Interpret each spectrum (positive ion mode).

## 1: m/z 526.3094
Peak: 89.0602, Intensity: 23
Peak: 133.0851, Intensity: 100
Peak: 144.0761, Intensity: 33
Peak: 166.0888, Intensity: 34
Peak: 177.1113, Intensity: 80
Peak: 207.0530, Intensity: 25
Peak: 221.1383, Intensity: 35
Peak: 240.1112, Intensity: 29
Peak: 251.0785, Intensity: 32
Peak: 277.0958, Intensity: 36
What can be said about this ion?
Ion C29H45NNaO6+, likely [M+Na]+ of C29H45NO6; structure open. This ion alone may not settle the call. Estimated probability 0.77. It comes off at 192 s.

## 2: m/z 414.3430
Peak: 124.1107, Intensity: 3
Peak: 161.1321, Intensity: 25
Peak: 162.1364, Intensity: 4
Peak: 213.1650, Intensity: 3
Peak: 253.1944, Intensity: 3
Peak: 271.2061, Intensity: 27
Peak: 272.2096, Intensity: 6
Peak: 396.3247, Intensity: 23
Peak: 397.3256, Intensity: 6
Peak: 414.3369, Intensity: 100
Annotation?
[M+H]+ of C27H43NO2; best candidate, uncertain: Solasodine, CC1CCC2(NC1)OC1CC3C4CC=C5CC(O)CCC5(C)C4CCC3(C)C1C2C. Likely class: Steroids and steroid derivatives. Estimated probability 0.60. It comes off at 283 s.
Structure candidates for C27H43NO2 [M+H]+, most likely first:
0.60 Solasodine, CC1CCC2(NC1)OC1CC3C4CC=C5CC(O)CCC5(C)C4CCC3(C)C1C2C
0.06 CC1CCC2(NC1)OC1CC3C4CCC5CCC=C(O)C5(C)C4CCC3(C)C1C2C
0.34 not listed
Assigned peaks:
414.3369: C27H44NO2+ (precursor)
396.3247: C27H42NO+ (loss of H2O)
271.2061: C19H27O+
253.1944: C19H25+
213.1650: C16H21+
161.1321: C12H17+
124.1107: C8H14N+

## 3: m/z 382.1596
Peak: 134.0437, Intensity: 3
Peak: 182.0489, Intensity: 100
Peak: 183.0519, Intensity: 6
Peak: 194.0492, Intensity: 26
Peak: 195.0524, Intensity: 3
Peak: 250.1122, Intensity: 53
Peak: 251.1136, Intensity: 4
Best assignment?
Likely CSc1nc(NCC=C(C)C)c2ncn(C3OC(CO)C(O)C3O)c2n1 (C16H23N5O4S, [M+H]+). Likely class: Purine nucleosides. Estimated probability 0.74. It comes off at 215 s.
Structure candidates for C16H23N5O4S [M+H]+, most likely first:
0.74 CSc1nc(NCC=C(C)C)c2ncn(C3OC(CO)C(O)C3O)c2n1
0.26 not listed
Assigned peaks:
250.1122: C11H16N5S+ (piece *n1cnc2c(NCC=C(C)C)nc(SC)nc21)

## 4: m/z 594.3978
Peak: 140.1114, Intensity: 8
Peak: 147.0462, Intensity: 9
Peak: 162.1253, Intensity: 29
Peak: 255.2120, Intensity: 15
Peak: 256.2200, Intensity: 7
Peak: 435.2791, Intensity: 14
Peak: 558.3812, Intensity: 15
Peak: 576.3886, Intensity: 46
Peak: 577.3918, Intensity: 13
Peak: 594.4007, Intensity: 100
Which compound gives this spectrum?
Ion C33H56NO8+, likely [M+H]+ of C33H55NO8; structure open. Likely class: Steroids and steroid derivatives. Estimated probability 0.89. It comes off at 127 s.
Assigned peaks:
594.4007: C33H56NO8+ (precursor)
576.3886: C33H54NO7+ (loss of H2O)
558.3812: C33H52NO6+ (loss of 2 H2O)
255.2120: C19H27+

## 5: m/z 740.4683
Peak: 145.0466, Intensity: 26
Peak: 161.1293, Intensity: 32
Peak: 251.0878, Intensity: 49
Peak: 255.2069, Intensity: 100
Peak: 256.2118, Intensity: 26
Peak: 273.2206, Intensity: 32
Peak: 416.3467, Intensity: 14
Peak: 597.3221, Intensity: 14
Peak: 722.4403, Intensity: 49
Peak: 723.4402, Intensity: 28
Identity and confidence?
Ion C39H66NO12+, likely [M+H]+ of C39H65NO12; structure open. It comes off at 174 s.

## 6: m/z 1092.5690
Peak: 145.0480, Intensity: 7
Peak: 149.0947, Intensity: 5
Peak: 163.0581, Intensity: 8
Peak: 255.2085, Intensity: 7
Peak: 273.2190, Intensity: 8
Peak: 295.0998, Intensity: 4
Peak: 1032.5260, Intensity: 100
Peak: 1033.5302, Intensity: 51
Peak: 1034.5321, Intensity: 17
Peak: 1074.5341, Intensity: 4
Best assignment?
Best ion formula, uncertain: C52H86NO23+. Estimated probability 0.53. It comes off at 163 s.
Structure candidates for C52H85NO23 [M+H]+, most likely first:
0.40 CC(=O)OC1CC(C)CNC12OC1CC3C4CCC5CC(OC6OC(CO)C(OC7OC(CO)C(O)C(OC8OCC(O)C(O)C8O)C7OC7OC(CO)C(O)C(O)C7O)C(O)C6O)CCC5(C)C4CCC3(C)C1C2C
0.60 not listed
Assigned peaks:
1033.5302: C50H81O22+ (loss of C2H5NO)
1032.5260: C50H82NO21+ (loss of C2H4O2)
273.2190: C19H29O+
255.2085: C19H27+
163.0581: C6H11O5+
149.0947: C10H13O+
145.0480: C6H9O4+

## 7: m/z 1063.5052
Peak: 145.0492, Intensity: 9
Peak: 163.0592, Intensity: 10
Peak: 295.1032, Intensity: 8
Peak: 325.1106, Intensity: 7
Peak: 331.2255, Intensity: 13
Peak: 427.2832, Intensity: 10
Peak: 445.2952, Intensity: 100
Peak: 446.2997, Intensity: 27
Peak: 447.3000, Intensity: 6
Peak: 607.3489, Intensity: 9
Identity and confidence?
Ion C50H79O24+, likely [M+H]+ of C50H78O24; structure open. Likely class: Steroids and steroid derivatives. Estimated probability 0.97. It comes off at 247 s.
Structure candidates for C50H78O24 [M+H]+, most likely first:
0.30 CC1CCC2(OC1)OC1CC3C4CCC5CC(OC6OC(CO)C(OC7OC(CO)C(O)C(OC8OCC(O)C(O)C8O)C7OC7OC(CO)C(O)C(O)C7O)C(O)C6O)C(O)CC5(C)C4=CC(=O)C3(C)C1C2C
0.70 not listed
Assigned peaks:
445.2952: C27H41O5+
427.2832: C27H39O4+
331.2255: C21H31O3+
295.1032: C11H19O9+
163.0592: C6H11O5+
145.0492: C6H9O4+

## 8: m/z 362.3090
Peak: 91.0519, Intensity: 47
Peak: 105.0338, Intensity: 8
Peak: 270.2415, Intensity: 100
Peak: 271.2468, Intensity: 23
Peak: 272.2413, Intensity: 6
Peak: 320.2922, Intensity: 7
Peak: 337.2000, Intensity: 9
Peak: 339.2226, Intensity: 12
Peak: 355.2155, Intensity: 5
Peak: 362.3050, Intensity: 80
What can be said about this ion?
Tentatively C[N+](C)(CCCCCCCCCCCCCC(=O)O)Cc1ccccc1 or a related isomer (C23H40NO2, [M]+). Estimated probability 0.57. It comes off at 287 s.
Structure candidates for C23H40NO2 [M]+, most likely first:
0.57 C[N+](C)(CCCCCCCCCCCCCC(=O)O)Cc1ccccc1
0.03 Benzyl-(1-ethoxycarbonyl-undecyl)-dimethyl-ammonium, CCCCCCCCCCC(C(=O)OCC)[N+](C)(C)Cc1ccccc1
0.40 not listed
Assigned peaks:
362.3050: C23H40NO2+ (precursor)
320.2922: C21H38NO+ (loss of C2H2O)
270.2415: C16H32NO2+ (loss of C7H8)
105.0338: C7H5O+

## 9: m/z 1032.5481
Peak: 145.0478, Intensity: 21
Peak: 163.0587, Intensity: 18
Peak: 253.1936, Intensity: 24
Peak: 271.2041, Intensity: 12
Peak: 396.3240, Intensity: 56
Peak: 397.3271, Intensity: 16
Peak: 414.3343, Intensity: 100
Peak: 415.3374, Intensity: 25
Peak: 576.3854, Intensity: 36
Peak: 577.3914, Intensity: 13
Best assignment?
Tentatively CC1CC(O)C2C(C)C3C(CC4C5CC=C6CC(OC7OC(CO)C(OC8OC(CO)C(O)C(OC9OCC(O)C(O)C9O)C8OC8OC(CO)C(O)C(O)C8O)C(O)C7O)CCC6(C)C5CCC43C)N2C1 or a related isomer (C50H81NO21, [M+H]+). Likely class: Steroids and steroid derivatives. Estimated probability 0.52. It comes off at 159 s.
Structure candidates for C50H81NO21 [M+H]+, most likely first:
0.29 Dehydrotomatine, CC1CCC2(NC1)OC1CC3C4CC=C5CC(OC6OC(CO)C(OC7OC(CO)C(O)C(OC8OCC(O)C(O)C8O)C7OC7OC(CO)C(O)C(O)C7O)C(O)C6O)CCC5(C)C4CCC3(C)C1C2C
0.09 CC1CCC2(C)C(=NC1)OC1CC3C4CCC5CC(OC6OC(CO)C(OC7OC(CO)C(O)C(OC8OCC(O)C(O)C8O)C7OC7OC(CO)C(O)C(O)C7O)C(O)C6O)CCC5(C)C4CCC3(C)C12
0.06 CC1CC(O)C2C(C)C3C(CC4C5CC=C6CC(OC7OC(CO)C(OC8OC(CO)C(O)C(OC9OCC(O)C(O)C9O)C8OC8OC(CO)C(O)C(O)C8O)C(O)C7O)CCC6(C)C5CCC43C)N2C1
0.56 not listed
Assigned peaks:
576.3854: C33H54NO7+
414.3343: C27H44NO2+
396.3240: C27H42NO+
271.2041: C19H27O+
253.1936: C19H25+
163.0587: C6H11O5+
145.0478: C6H9O4+

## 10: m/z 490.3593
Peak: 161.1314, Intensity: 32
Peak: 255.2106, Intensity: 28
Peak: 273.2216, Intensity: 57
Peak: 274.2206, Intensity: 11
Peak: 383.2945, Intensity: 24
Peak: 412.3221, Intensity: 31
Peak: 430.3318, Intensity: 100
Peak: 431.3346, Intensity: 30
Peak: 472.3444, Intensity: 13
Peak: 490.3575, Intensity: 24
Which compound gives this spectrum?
Best ion formula, uncertain: C30H49O5+. What was isolated is the M+1 isotope of that ion. Estimated probability 0.68. It comes off at 229 s.

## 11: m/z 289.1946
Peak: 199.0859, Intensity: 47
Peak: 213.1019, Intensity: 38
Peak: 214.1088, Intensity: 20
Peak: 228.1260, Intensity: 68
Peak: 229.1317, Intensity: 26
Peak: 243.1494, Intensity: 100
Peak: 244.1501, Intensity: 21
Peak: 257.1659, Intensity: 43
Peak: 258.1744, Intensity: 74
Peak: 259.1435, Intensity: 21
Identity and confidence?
Ion C17H25N2O2+, likely [M+H]+ of C17H24N2O2; structure open. Estimated probability 0.73. It comes off at 268 s.
Assigned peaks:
259.1435: C15H19N2O2+ (loss of C2H6)
257.1659: C16H21N2O+ (loss of CH4O)
243.1494: C15H19N2O+ (loss of C2H6O)

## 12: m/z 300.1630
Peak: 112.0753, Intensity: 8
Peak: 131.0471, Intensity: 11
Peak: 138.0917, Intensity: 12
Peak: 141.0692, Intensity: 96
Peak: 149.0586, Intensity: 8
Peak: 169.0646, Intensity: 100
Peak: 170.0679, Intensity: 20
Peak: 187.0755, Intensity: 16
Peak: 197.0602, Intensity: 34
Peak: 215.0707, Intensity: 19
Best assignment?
[M+H]+ of C18H21NO3; best candidate, uncertain: O=C(C=CC=CC=Cc1ccc(O)c(O)c1)N1CCCCC1. Estimated probability 0.58. It comes off at 269 s.
Structure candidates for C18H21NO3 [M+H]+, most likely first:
0.58 O=C(C=CC=CC=Cc1ccc(O)c(O)c1)N1CCCCC1
0.42 not listed
Assigned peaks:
215.0707: C13H11O3+ (loss of C5H11N)
197.0602: C13H9O2+
187.0755: C12H11O2+
169.0646: C12H9O+
149.0586: C9H9O2+
141.0692: C11H9+
138.0917: C8H12NO+
131.0471: C9H7O+
112.0753: C6H10NO+

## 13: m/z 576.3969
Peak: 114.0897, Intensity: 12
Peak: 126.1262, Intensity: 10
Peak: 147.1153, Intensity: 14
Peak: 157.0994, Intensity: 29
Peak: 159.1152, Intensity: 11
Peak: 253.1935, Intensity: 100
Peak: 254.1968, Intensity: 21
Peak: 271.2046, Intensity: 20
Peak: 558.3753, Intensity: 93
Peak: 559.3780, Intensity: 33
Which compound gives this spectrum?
Tentatively 3beta-{O-glucopyranosyloxy}-22alphaN-spirosol-5-ene, CC1CCC2(NC1)OC1CC3C4CC=C5CC(OC6OC(CO)C(O)C(O)C6O)CCC5(C)C4CCC3(C)C1C2C or a related isomer (C33H53NO7, [M+H]+). Likely class: Steroids and steroid derivatives. Estimated probability 0.57. It comes off at 159 s.
Structure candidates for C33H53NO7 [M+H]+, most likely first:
0.57 3beta-{O-glucopyranosyloxy}-22alphaN-spirosol-5-ene, CC1CCC2(NC1)OC1CC3C4CC=C5CC(OC6OC(CO)C(O)C(O)C6O)CCC5(C)C4CCC3(C)C1C2C
0.43 not listed
Assigned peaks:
558.3753: C33H52NO6+ (loss of H2O)
271.2046: C19H27O+
253.1935: C19H25+
159.1152: C12H15+
157.0994: C12H13+
147.1153: C11H15+
126.1262: C8H16N+
114.0897: C6H12NO+

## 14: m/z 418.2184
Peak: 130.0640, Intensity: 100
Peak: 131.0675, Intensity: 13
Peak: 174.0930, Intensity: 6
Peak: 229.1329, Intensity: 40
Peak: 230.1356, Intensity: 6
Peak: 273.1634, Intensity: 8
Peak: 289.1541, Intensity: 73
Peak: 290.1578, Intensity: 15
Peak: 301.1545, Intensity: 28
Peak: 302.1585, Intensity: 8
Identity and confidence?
Ion C25H28N3O3+, likely [M+H]+ of C25H27N3O3; structure open. Estimated probability 0.86. It comes off at 299 s.
Assigned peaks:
301.1545: C17H21N2O3+
289.1541: C16H21N2O3+
273.1634: C21H21+
229.1329: C14H17N2O+
174.0930: C11H12NO+
130.0640: C9H8N+

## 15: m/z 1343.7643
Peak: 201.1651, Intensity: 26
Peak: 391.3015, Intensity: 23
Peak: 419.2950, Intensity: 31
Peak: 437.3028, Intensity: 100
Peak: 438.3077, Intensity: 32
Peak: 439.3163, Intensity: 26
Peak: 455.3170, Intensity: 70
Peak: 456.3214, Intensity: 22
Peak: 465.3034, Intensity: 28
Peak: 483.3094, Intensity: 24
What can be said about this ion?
Tentatively CC1CCC2(C(=O)OC3OC(CO)C(O)C(O)C3O)CCC3(C)C(=CCC4C5(C)CC(O)C(OC(=O)C6(C)C(O)C(O)CC7(C)C6CCC6(C)C7CC=C7C8C(O)C(C)(C)CCC8(C(=O)OC8OC(CO)C(O)C(O)C8O)CCC76C)C(C)(C(=O)O)C5CCC43C)C2C1(C)O or a related isomer (C72H110O23, [M+H]+). Estimated probability 0.51. It comes off at 238 s.
Structure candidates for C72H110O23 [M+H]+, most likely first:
0.18 CC1CCC2(C(=O)OC3OC(CO)C(O)C(O)C3O)CCC3(C)C(=CCC4C5(C)CC(O)C(O)C(C)(C(=O)OC6C(O)CC7(C)C(CCC8(C)C7CC=C7C9C(C(=O)OC%10OC(CO)C(O)C(O)C%10O)(CCC(C)C9(C)O)CCC78C)C6(C)C(=O)O)C5CCC43C)C2C1(C)O
0.10 CC1CCC2(C(=O)OC3OC(CO)C(O)C(O)C3O)CCC3(C)C(=CCC4C5(C)CC(O)C(OC(=O)C6(C)C(O)C(O)CC7(C)C6CCC6(C)C7CC=C7C8C(O)C(C)(C)CCC8(C(=O)OC8OC(CO)C(O)C(O)C8O)CCC76C)C(C)(C(=O)O)C5CCC43C)C2C1(C)O
0.05 CC1CCC2(C(=O)OC3OC(CO)C(O)C(O)C3O)CCC3(C)C(=CCC4C5(C)CC(O)C(O)C(C)(C(=O)OC6C(O)CC7(C)C(CCC8(C)C7CC=C7C9C(O)C(C)(C)CCC9(C(=O)OC9OC(CO)C(O)C(O)C9O)CCC78C)C6(C)C(=O)O)C5CCC43C)C2C1(C)O
0.67 not listed
Assigned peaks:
439.3163: C29H43O3+
437.3028: C29H41O3+
201.1651: C15H21+

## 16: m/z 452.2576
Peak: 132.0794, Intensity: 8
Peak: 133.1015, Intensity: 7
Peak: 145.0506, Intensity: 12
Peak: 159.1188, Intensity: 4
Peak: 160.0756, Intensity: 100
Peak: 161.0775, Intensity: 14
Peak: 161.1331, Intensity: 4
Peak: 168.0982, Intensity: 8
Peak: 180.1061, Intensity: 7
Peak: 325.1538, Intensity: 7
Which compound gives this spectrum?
Best ion formula, uncertain: C26H34N3O4+. Estimated probability 0.81. It comes off at 280 s.
Assigned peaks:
325.1538: C19H21N2O3+
168.0982: C4H14N3O4+
161.1331: C12H17+
160.0756: C10H10NO+
145.0506: C6H9O4+
133.1015: C10H13+
132.0794: C9H10N+

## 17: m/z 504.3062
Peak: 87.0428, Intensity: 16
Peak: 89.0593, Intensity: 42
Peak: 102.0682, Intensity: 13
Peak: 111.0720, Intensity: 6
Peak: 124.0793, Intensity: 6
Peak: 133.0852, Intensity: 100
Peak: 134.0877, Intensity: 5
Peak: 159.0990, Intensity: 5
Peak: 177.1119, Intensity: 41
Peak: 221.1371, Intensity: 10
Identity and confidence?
Ion C21H46NO12+, likely [M+NH4]+ of C21H42O12; structure open. Estimated probability 0.85. It comes off at 191 s.
Structure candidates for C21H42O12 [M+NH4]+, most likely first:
0.28 COC(=O)COCCOCCOCCOCCOCCOCCOCCOCCOCCO
0.23 O=C(O)CCOCCOCCOCCOCCOCCOCCOCCOCCOCCO
0.49 not listed
Assigned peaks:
221.1371: C10H21O5+
177.1119: C8H17O4+
133.0852: C6H13O3+
89.0593: C4H9O2+
87.0428: C4H7O2+

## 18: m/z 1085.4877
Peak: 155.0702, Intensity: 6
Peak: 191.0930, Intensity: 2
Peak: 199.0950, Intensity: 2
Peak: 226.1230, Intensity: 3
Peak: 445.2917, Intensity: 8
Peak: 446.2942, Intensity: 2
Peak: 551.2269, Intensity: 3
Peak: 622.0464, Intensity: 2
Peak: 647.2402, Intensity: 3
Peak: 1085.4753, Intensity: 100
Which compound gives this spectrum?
Tentatively CC1CCC2(OC1)OC1CC3C4CC=C5CC(OC6OC(CO)C(OC7OC(CO)C(O)C(OC8OCC(O)C(O)C8O)C7OC7OC(CO)C(O)C(O)C7O)C(O)C6O)C(O)CC5(C)C4CC(=O)C3(C)C1C2C or a related isomer (C50H78O24, [M+Na]+). Likely class: Steroids and steroid derivatives. This ion alone may not settle the call. Estimated probability 0.51. It comes off at 248 s.
Assigned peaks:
1085.4753: C50H78NaO24+ (precursor)
191.0930: C8H15O5+
155.0702: C8H11O3+

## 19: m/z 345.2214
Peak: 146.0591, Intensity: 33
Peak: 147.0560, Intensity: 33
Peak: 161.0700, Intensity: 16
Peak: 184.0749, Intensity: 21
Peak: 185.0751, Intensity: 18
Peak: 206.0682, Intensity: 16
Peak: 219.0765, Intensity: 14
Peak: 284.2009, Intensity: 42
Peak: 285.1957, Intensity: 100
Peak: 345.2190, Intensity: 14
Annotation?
Ion C20H29N2O3+, likely [M+H]+ of C20H28N2O3; structure open. Estimated probability 0.83. It comes off at 294 s.
Assigned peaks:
345.2190: C20H29N2O3+ (precursor)
285.1957: C18H25N2O+ (loss of C2H4O2)
284.2009: C19H26NO+ (loss of CH3NO2)
219.0765: C11H11N2O3+
184.0749: C12H10NO+
161.0700: C9H9N2O+
147.0560: C8H7N2O+
146.0591: C9H8NO+

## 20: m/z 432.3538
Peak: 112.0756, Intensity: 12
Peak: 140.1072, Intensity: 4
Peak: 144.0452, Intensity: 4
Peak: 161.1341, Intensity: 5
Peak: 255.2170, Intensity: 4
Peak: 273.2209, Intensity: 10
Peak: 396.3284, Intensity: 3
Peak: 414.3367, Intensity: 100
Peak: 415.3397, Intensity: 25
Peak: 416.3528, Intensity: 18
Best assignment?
Tentatively CC1CNC2C(C)C3C(CC4C5CCC6CC(O)CCC6(C)C5CCC43C)OC2(O)C1 or a related isomer (C27H45NO3, [M+H]+). Likely class: Steroids and steroid derivatives. Estimated probability 0.50. It comes off at 213 s.
Structure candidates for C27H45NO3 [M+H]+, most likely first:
0.23 CC1CNC2C(C)C3C(CC4C5CCC6CC(O)CCC6(C)C5CCC43C)OC2(O)C1
0.06 CC1CNC2(CC1O)OC1CC3C4CCC5CC(O)CCC5(C)C4CCC3(C)C1C2C
0.03 Peimine, CC1CCC2N(C1)CC1C3CC4C(CC(O)C5CC(O)CCC54C)C3CCC1C2(C)O
0.68 not listed
Assigned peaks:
414.3367: C27H44NO2+ (loss of H2O)
273.2209: C19H29O+
161.1341: C12H17+
144.0452: C9H6NO+
112.0756: C6H10NO+

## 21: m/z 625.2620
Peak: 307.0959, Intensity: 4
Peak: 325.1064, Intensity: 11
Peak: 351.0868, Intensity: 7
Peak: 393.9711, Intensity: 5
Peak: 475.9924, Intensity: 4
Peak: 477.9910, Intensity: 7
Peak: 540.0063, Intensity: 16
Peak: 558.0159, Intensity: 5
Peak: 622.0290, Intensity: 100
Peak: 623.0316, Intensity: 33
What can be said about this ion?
Best ion formula, uncertain: C36H37N2O8+. Much of the strong signal is not assigned to this ion. It comes off at 245 s.

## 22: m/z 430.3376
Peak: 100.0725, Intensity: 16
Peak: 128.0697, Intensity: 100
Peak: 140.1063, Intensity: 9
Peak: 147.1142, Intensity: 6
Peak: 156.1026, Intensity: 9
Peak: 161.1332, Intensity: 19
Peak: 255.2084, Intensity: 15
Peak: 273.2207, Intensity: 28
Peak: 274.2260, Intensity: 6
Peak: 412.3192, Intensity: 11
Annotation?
Ion C27H44NO3+, likely [M+H]+ of C27H43NO3; structure open. Estimated probability 0.89. It comes off at 182 s.
Assigned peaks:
412.3192: C27H42NO2+ (loss of H2O)
273.2207: C19H29O+
255.2084: C19H27+
161.1332: C12H17+
156.1026: C8H14NO2+
140.1063: C8H14NO+
128.0697: C6H10NO2+

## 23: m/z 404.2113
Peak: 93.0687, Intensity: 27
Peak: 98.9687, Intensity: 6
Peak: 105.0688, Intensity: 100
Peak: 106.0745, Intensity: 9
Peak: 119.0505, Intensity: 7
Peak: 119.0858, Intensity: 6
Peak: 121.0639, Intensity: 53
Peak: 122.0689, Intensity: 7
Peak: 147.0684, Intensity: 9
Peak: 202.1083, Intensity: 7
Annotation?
Best ion formula, uncertain: C23H26N5O2+. Estimated probability 0.62. It comes off at 293 s.
Structure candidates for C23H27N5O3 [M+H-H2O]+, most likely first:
0.30 Prazobind, COc1cc2nc(N3CCN(C(=O)C4=CC5C=CC4CC5)CC3)nc(N)c2cc1OC
0.70 not listed
Assigned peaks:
202.1083: C10H12N5+
121.0639: C8H9O+
119.0858: C9H11+
119.0505: C8H7O+
105.0688: C8H9+
93.0687: C7H9+

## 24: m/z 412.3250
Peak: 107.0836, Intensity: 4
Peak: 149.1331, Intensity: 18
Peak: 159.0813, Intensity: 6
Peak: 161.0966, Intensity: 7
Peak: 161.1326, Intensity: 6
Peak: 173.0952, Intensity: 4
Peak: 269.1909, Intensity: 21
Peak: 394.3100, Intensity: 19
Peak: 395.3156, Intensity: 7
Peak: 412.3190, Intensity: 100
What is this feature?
Best ion formula, uncertain: C27H42NO2+. Estimated probability 0.77. It comes off at 269 s.
Structure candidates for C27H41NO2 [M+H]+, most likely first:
0.08 Veramine, CC1CCC2(NC1)OC1CC3C(=CCC4C3CC=C3CC(O)CCC34C)C1(C)C2C
0.04 Solasodenone, CC1CCC2(NC1)OC1CC3C4CCC5=CC(=O)CCC5(C)C4CCC3(C)C1C2C
0.88 not listed
Assigned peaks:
412.3190: C27H42NO2+ (precursor)
394.3100: C27H40NO+ (loss of H2O)
269.1909: C19H25O+
173.0952: C12H13O+
161.1326: C12H17+
161.0966: C11H13O+
159.0813: C11H11O+
149.1331: C11H17+
107.0836: C8H11+

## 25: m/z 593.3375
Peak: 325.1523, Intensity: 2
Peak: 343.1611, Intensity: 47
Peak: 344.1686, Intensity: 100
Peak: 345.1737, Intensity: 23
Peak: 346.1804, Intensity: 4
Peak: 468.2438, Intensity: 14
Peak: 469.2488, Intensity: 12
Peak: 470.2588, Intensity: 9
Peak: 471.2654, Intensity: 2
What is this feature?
Ion C33H45N4O6+, likely [M+H]+ of C33H44N4O6; structure open. Likely class: Tetrapyrroles and derivatives. Estimated probability 0.73. It comes off at 176 s.
Structure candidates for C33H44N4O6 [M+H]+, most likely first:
0.16 CCC1=C(C)C(Cc2[nH]c(C=C3N=C(CC4NC(=O)C(C)C4CC)C(C)=C3CCC(=O)O)c(CCC(=O)O)c2C)NC1=O (in silico)
0.84 not listed
Assigned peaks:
470.2588: C27H36NO6+
468.2438: C26H34N3O5+

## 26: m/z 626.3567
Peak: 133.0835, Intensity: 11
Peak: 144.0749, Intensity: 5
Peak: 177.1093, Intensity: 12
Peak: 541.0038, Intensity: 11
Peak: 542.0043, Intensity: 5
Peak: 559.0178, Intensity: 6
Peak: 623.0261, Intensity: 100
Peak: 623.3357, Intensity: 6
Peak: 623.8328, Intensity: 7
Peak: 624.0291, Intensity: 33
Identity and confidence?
Best ion formula, uncertain: C30H53NNaO11+. This ion alone may not settle the call. It comes off at 171 s.

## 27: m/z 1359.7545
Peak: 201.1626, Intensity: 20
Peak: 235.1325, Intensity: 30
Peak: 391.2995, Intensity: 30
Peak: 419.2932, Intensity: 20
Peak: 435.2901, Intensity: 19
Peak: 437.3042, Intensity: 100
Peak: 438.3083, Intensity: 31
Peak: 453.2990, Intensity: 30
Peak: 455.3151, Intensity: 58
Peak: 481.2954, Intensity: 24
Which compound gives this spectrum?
[M+H]+ of C72H110O24; probably Coreanoside F1, CC1CCC2(C(=O)OC3OC(CO)C(O)C(O)C3O)CCC3(C)C(=CCC4C5(C)CC(O)C(O)C(C)(C(=O)OC6C(O)CC7(C)C(CCC8(C)C7CC=C7C9C(C(=O)OC%10OC(CO)C(O)C(O)C%10O)(CCC(C)C9(C)O)CCC78C)C6(CO)C(=O)O)C5CCC43C)C2C1(C)O or a near isomer. Estimated probability 0.86. It comes off at 230 s.
Structure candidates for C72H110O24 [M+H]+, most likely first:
0.19 Coreanoside F1, CC1CCC2(C(=O)OC3OC(CO)C(O)C(O)C3O)CCC3(C)C(=CCC4C5(C)CC(O)C(O)C(C)(C(=O)OC6C(O)CC7(C)C(CCC8(C)C7CC=C7C9C(C(=O)OC%10OC(CO)C(O)C(O)C%10O)(CCC(C)C9(C)O)CCC78C)C6(CO)C(=O)O)C5CCC43C)C2C1(C)O
0.07 CC1(C)CCC2(C(=O)OC3OC(CO)C(O)C(O)C3O)CCC3(C)C(=CCC4C5(C)CC(O)C(O)C(C)(C(=O)OC6C(O)CC7(C)C(CCC8(C)C7CC=C7C9C(O)C(C)(C)CCC9(C(=O)OC9OC(CO)C(O)C(O)C9O)CCC78C)C6(CO)C(=O)O)C5CCC43C)C2C1O
0.74 not listed
Assigned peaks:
455.3151: C29H43O4+
453.2990: C29H41O4+
437.3042: C29H41O3+
419.2932: C29H39O2+
391.2995: C28H39O+
235.1325: C14H19O3+
201.1626: C15H21+

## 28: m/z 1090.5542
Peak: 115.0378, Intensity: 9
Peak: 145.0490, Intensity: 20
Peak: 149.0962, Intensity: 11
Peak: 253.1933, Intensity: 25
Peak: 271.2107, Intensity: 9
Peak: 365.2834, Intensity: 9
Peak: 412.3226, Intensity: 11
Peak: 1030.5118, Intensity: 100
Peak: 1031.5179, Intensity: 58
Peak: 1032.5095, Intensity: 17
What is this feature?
Ion C52H84NO23+, likely [M+H]+ of C52H83NO23; structure open. Estimated probability 0.80. It comes off at 157 s.
Structure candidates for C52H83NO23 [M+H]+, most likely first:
0.20 CC(=O)OC1CC(C)CNC12OC1CC3C4CC=C5CC(OC6OC(CO)C(OC7OC(CO)C(O)C(OC8OCC(O)C(O)C8O)C7OC7OC(CO)C(O)C(O)C7O)C(O)C6O)CCC5(C)C4CCC3(C)C1C2C (in silico)
0.80 not listed
Assigned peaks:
1032.5095: C49H78NO22+ (loss of C3H6O)
1030.5118: C50H80NO21+ (loss of C2H4O2)
412.3226: C27H42NO2+
365.2834: C26H37O+
253.1933: C19H25+
149.0962: C10H13O+
145.0490: C6H9O4+
115.0378: C5H7O3+

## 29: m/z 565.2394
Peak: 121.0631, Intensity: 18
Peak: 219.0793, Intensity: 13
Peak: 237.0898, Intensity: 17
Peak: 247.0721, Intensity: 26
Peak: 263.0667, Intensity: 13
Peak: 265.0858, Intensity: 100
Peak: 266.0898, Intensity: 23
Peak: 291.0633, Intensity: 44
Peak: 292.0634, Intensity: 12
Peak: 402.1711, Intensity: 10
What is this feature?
[M+H]+ of C34H32N2O6; best candidate, uncertain: O=C(C=Cc1ccc2c(c1)C(C(=O)NCCc1ccc(O)cc1)C(c1ccc(O)cc1)O2)NCCc1ccc(O)cc1. This scan alone may not settle the call. Estimated probability 0.64. It comes off at 241 s.
Structure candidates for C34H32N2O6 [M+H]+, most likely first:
0.64 O=C(C=Cc1ccc2c(c1)C(C(=O)NCCc1ccc(O)cc1)C(c1ccc(O)cc1)O2)NCCc1ccc(O)cc1
0.36 not listed
Assigned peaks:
402.1711: C25H24NO4+
265.0858: C17H13O3+
263.0667: C12H11N2O5+
247.0721: C12H11N2O4+
237.0898: C16H13O2+
219.0793: C16H11O+
121.0631: C8H9O+

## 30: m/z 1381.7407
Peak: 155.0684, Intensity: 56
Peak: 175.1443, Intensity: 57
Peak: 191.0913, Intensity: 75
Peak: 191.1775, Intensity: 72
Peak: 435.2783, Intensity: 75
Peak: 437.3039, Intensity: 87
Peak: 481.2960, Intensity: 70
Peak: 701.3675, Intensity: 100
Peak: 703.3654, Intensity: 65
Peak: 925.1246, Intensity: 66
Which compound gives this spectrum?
Best ion formula, uncertain: C72H110NaO24+. This ion alone may not settle the call. Estimated probability 0.81. It comes off at 232 s.
Assigned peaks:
435.2783: C25H39O6+
191.0913: C8H15O5+

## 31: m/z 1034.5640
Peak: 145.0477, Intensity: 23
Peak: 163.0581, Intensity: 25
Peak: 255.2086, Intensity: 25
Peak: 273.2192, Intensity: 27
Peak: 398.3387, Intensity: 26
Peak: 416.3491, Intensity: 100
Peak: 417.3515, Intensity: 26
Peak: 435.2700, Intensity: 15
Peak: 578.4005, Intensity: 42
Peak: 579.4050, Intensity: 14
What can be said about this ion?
[M+H]+ of C50H83NO21; probably Tomatine, CC1CCC2(NC1)OC1CC3C4CCC5CC(OC6OC(CO)C(OC7OC(CO)C(O)C(OC8OCC(O)C(O)C8O)C7OC7OC(CO)C(O)C(O)C7O)C(O)C6O)CCC5(C)C4CCC3(C)C1C2C or a near isomer. Likely class: Steroids and steroid derivatives. Estimated probability 0.89. It comes off at 166 s.
Structure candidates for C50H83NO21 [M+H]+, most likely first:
0.89 Tomatine, CC1CCC2(NC1)OC1CC3C4CCC5CC(OC6OC(CO)C(OC7OC(CO)C(O)C(OC8OCC(O)C(O)C8O)C7OC7OC(CO)C(O)C(O)C7O)C(O)C6O)CCC5(C)C4CCC3(C)C1C2C
0.04 CC1CCC2(NC1)OC1CC3C4CCC5CC(OC6OC(CO)C(OC7OC(CO)C(OC8OCC(O)C(O)C8O)C(O)C7OC7OC(CO)C(O)C(O)C7O)C(O)C6O)CCC5(C)C4CCC3(C)C1C2C
0.07 not listed
Assigned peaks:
578.4005: C33H56NO7+
273.2192: C19H29O+
255.2086: C19H27+
163.0581: C6H11O5+
145.0477: C6H9O4+

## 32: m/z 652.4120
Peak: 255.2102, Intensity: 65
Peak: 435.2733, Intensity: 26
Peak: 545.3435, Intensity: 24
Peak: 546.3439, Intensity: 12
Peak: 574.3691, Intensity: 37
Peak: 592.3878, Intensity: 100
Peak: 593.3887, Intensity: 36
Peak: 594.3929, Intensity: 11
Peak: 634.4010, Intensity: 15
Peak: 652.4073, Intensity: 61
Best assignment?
Ion C35H58NO10+, likely [M+H]+ of C35H57NO10; structure open. Estimated probability 0.83. It comes off at 130 s.
Structure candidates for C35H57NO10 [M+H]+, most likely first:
0.21 CC(=O)OC1CC(CO)CNC12OC1CC3C4CCC5CC(OC6OC(CO)C(O)C(O)C6O)CCC5(C)C4CCC3(C)C1C2C (in silico)
0.79 not listed
Assigned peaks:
652.4073: C35H58NO10+ (precursor)
634.4010: C35H56NO9+ (loss of H2O)
592.3878: C33H54NO8+ (loss of C2H4O2)
574.3691: C33H52NO7+ (loss of C2H6O3)
545.3435: C32H49O7+
435.2733: C25H39O6+
255.2102: C19H27+

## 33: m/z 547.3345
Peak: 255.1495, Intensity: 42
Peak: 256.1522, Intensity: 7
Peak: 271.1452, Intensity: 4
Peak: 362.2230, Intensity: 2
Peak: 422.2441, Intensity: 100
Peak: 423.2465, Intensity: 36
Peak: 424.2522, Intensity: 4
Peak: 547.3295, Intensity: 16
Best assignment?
Ion C32H43N4O4+, likely [M+H]+ of C32H42N4O4; structure open. Estimated probability 0.80. It comes off at 276 s.
Assigned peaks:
547.3295: C32H43N4O4+ (precursor)
255.1495: C16H19N2O+

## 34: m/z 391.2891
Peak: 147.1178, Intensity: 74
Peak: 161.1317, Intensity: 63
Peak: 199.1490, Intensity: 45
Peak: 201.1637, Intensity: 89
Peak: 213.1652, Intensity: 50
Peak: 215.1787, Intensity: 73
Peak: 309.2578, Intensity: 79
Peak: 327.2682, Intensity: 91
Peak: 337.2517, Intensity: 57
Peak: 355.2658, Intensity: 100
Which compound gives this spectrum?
Ion C24H39O4+, likely [M+H]+ of C24H38O4; structure open. Likely class: Steroids and steroid derivatives. Estimated probability 0.83. It comes off at 306 s.
Structure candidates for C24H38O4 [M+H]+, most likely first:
0.30 3alpha,12beta-Dihydroxy-5beta-chol-9(11)-en-24-oic Acid, CC(CCC(=O)O)C1CCC2C3CCC4CC(O)CCC4(C)C3=CC(O)C12C
0.08 7beta-Hydroxy-12-oxo-5beta-cholan-24-oic Acid, CC(CCC(=O)O)C1CCC2C3C(O)CC4CCCCC4(C)C3CC(=O)C12C
0.05 3a,7k-chenodeoxy-cholic-acid, CC(CCC(=O)O)C1CCC2C3C(=O)CC4CC(O)CCC4(C)C3CCC12C
0.04 CC(CC(O)C(=O)O)C1CCC2C3CCC4CCCCC4(C)C3CC(=O)C12C
0.53 not listed
Assigned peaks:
355.2658: C24H35O2+ (loss of 2 H2O)
337.2517: C24H33O+ (loss of 3 H2O)
327.2682: C23H35O+ (loss of CH2O2 + H2O)
309.2578: C23H33+ (loss of CH6O4)
215.1787: C16H23+
213.1652: C16H21+
201.1637: C15H21+
199.1490: C15H19+
161.1317: C12H17+
147.1178: C11H15+

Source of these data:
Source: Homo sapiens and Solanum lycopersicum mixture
MS platform: maXis
Serum percent: 0
Extract: 70/30 methanol/water, SPE Oasis HLB
Material: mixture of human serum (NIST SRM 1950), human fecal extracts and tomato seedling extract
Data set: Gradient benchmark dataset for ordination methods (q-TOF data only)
